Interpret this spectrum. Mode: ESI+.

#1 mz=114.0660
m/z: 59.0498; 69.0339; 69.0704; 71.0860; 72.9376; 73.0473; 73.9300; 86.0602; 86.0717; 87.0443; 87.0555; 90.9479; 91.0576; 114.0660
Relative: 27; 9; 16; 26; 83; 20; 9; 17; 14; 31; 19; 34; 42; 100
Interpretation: Ion formula probably C4H8N3O+. The call may need more than this one scan. The spectrum may be mixed. It comes off at 422 s. CE 30.

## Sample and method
Organism: Homo sapiens
Sample metadata: genotype: SIRT3 knockdown (shSIRT3); method: positive mode, HSS T3 reversed phase; strain: RKO; treatment: nicotinamide 10 mM for 6 h, then pyruvate deprivation; material: colorectal cancer cells; time: 72 h pyruvate deprivation
Study: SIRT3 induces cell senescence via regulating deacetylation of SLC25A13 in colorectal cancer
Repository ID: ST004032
